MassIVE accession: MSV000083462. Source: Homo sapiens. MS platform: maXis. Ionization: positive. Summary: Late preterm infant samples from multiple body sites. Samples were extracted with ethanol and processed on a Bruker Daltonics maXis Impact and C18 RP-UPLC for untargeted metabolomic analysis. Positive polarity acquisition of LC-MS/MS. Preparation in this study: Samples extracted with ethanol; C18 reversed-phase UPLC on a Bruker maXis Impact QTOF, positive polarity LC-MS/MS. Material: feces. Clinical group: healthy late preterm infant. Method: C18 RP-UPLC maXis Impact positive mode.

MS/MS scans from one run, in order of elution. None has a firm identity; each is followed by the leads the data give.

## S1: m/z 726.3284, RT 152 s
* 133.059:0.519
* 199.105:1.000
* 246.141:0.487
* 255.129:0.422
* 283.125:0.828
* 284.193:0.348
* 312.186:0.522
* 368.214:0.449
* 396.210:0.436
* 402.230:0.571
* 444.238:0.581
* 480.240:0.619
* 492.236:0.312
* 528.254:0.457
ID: Formula: undetermined. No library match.

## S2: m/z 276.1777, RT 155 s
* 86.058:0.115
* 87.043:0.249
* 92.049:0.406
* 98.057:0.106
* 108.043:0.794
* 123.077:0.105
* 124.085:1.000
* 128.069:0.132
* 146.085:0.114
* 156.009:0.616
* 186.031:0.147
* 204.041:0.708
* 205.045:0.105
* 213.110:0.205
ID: Small ions: 87.043 C4H7O2+. Formula: undetermined. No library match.

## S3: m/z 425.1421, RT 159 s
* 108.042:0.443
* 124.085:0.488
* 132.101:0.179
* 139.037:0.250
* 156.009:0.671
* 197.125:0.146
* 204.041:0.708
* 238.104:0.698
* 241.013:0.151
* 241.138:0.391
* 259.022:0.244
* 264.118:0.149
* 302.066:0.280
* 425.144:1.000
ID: Formula: undetermined. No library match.

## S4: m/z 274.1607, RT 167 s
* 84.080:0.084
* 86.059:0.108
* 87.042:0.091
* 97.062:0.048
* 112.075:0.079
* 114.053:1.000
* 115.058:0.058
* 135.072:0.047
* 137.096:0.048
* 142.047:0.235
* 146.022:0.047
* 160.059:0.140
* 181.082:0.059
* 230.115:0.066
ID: Small ions: 86.059 C4H8NO+, 84.080 C5H10N+. Formula: undetermined. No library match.

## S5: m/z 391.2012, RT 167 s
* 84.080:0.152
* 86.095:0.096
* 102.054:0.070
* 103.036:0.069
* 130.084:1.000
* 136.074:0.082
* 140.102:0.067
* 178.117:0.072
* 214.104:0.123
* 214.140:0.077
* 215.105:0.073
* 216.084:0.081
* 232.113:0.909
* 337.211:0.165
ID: Small ions: 102.054 C4H8NO2+, 84.080 C5H10N+. Possible markers: 84.080 (lysine or pipecolate immonium). Formula: undetermined. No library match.

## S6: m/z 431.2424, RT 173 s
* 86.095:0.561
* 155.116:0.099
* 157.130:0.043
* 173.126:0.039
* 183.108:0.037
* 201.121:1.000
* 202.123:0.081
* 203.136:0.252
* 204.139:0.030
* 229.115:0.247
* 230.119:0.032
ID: Small ions: 86.095 C5H12N+. Possible markers: 86.095 (leucine or isoleucine immonium). Formula: undetermined. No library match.

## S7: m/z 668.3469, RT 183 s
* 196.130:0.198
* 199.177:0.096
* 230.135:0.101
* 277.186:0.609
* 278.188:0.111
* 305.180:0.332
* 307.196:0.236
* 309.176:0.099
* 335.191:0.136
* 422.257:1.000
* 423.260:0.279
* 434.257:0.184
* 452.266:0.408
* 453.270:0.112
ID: Ranked ion formulas (unconfirmed): C34H54NO10S+ (96% of fragment height). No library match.

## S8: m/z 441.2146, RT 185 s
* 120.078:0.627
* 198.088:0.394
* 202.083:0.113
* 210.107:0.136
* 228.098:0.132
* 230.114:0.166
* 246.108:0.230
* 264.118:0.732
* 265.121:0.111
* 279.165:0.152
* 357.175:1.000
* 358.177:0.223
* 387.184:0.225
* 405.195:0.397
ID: Neutral losses: 2 H2O to 405.195, 3 H2O to 387.184, C6H10O5 to 279.165. Formula: undetermined. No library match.

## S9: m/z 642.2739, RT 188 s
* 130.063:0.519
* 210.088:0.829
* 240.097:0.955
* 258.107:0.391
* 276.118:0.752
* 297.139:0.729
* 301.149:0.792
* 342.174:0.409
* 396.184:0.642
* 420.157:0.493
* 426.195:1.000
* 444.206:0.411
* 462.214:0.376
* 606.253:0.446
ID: Neutral losses: 2 H2O to 606.253, C6H12O6 to 462.214. Formula: undetermined. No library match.

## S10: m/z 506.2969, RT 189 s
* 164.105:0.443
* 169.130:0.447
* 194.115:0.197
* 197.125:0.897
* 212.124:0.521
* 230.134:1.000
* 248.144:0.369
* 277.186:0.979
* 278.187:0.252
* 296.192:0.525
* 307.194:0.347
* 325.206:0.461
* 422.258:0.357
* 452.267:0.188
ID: Best ion formula, uncertain: C25H40N5O6+. Another ion of the same compound would help confirm this. Confidence 0.57.
Peak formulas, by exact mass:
452.267 = C25H34N5O3+
296.192 = C10H26N5O5+
278.187 = C15H24N3O2+
277.186 = C11H25N4O4+
248.144 = C18H18N+
212.124 = C6H18N3O5+
197.125 = C5H17N4O4+

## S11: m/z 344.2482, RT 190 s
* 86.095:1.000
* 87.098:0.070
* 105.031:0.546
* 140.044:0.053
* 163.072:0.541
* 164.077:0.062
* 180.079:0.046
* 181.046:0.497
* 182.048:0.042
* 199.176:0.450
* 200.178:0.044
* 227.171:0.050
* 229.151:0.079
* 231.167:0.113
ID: Best ion formula, uncertain: C17H32N3O4+. The selected precursor is its M+2 isotope peak. Confidence 0.53.

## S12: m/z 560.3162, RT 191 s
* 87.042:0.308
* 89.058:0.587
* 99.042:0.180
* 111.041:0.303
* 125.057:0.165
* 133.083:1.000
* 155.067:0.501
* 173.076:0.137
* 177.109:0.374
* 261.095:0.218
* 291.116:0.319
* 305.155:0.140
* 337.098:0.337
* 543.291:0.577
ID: Neutral losses: NH3 to 543.291. Small ions: 89.058 C4H9O2+. Possible markers: 89.058 (polyethylene glycol unit). Formula: undetermined. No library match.

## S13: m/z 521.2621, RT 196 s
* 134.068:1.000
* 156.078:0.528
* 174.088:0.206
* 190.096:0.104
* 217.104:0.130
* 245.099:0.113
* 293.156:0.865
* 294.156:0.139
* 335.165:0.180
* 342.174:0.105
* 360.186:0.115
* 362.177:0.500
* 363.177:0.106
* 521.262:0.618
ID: Ranked ion formulas (unconfirmed): C25H37N4O8+ (94% of fragment height). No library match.

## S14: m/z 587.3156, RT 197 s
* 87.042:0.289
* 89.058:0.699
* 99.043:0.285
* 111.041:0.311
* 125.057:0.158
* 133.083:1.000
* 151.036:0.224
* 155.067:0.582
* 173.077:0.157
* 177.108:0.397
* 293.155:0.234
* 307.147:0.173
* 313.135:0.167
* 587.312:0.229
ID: Small ions: 89.058 C4H9O2+, 87.042 C4H7O2+. Possible markers: 89.058 (polyethylene glycol unit). Formula: undetermined. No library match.

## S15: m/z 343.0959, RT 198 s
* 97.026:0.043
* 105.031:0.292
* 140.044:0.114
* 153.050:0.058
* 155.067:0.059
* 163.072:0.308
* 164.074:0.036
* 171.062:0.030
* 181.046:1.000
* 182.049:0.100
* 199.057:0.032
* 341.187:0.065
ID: Neutral losses: C6H10O5 to 181.046. Ranked ion formulas (unconfirmed): C14H19N2O6S+ (89% of fragment height). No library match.

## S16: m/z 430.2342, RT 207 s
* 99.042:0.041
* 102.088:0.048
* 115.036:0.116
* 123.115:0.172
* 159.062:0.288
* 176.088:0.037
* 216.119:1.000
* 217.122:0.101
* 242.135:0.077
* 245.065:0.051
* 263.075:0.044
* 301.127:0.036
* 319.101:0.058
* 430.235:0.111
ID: C21H33N3NaO5+; most likely C21H33N3O5 as [M+Na]+. No structure assigned. Another ion of the same compound would help confirm this. Confidence 0.73.
Peak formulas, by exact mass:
430.235 = precursor
242.135 = C10H21NNaO4+
216.119 = C8H19NNaO4+
159.062 = C5H12NaO4+
115.036 = C3H8NaO3+
99.042 = C3H8NaO2+

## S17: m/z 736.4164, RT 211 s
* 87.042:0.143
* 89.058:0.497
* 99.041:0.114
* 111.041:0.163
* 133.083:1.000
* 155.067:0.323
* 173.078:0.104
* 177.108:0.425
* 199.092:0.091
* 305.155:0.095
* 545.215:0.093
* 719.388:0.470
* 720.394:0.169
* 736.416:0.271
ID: Neutral losses: NH3 to 719.388. Formula: undetermined. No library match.

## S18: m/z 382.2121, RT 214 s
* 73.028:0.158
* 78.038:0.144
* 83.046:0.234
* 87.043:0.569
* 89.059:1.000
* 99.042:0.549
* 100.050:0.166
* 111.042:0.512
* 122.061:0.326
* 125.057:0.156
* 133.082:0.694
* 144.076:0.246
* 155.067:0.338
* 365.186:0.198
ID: Neutral losses: NH3 to 365.186. Small ions: 89.059 C4H9O2+, 87.043 C4H7O2+, 73.028 C3H5O2+. Possible markers: 89.059 (polyethylene glycol unit). Formula: undetermined. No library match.

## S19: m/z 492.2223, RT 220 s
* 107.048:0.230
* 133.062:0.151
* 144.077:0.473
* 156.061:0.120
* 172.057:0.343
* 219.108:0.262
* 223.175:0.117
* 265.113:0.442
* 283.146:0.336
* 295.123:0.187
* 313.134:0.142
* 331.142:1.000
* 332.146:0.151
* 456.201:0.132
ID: Neutral losses: 2 H2O to 456.201. Formula: undetermined. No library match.

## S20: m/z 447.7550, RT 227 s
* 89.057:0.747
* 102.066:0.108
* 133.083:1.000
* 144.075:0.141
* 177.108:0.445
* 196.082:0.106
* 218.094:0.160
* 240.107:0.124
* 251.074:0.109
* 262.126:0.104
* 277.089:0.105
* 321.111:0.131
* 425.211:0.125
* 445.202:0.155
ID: Small ions: 144.075 C5H10N3O2+. Formula: undetermined. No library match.

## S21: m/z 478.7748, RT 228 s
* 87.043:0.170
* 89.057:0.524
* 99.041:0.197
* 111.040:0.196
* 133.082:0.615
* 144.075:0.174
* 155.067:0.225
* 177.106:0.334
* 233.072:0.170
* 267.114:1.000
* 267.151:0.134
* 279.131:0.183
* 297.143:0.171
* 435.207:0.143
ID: Small ions: 87.043 C4H7O2+. Formula: undetermined. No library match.

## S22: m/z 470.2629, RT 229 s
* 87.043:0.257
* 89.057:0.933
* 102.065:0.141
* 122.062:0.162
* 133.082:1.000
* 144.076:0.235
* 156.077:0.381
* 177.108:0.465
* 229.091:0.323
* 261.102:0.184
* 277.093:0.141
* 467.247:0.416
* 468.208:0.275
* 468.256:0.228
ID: Small ions: 102.065 C3H8N3O+, 87.043 C4H7O2+. Formula: undetermined. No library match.

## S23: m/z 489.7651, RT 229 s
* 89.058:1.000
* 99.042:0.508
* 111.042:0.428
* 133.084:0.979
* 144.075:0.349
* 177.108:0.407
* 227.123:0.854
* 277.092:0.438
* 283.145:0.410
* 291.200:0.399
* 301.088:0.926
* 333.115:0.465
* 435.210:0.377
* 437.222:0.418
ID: Formula: undetermined. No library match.

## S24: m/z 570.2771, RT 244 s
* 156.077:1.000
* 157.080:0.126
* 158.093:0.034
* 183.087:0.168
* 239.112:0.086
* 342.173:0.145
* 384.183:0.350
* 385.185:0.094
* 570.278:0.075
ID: Best ion formula, uncertain: C31H40NO9+. Another ion of the same compound would help confirm this. Confidence 0.65.
Peak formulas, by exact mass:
384.183 = C22H26NO5+
239.112 = C9H19O7+
183.087 = C6H15O6+

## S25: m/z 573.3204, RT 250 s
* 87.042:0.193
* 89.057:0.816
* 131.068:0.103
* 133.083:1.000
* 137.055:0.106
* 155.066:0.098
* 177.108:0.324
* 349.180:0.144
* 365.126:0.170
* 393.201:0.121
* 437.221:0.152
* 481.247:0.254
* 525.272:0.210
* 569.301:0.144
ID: Best ion formula, uncertain: C28H49N2O8S+. Another ion of the same compound would help confirm this.

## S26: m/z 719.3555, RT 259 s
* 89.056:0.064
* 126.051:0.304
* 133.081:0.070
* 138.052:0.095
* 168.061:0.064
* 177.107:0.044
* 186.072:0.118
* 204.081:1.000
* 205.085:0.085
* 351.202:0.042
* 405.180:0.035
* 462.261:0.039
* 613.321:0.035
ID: Formula: undetermined. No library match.

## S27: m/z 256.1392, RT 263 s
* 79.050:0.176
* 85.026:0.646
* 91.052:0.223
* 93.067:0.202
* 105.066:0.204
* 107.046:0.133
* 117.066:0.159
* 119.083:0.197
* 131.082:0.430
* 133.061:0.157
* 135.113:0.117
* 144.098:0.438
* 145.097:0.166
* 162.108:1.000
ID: Formula: undetermined. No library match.

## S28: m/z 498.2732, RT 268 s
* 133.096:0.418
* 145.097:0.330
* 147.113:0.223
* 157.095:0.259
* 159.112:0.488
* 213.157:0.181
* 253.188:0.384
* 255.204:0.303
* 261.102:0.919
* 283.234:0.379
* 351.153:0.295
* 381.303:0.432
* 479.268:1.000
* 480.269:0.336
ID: Small ions: 133.096 C5H13N2O2+. Formula: undetermined. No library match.

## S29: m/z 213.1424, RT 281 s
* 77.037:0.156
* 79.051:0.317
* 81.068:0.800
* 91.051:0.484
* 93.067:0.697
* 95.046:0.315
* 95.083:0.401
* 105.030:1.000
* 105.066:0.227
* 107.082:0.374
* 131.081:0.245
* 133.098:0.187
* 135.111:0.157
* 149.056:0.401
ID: Small ions: 135.111 C5H15N2O2+. Formula: undetermined. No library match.
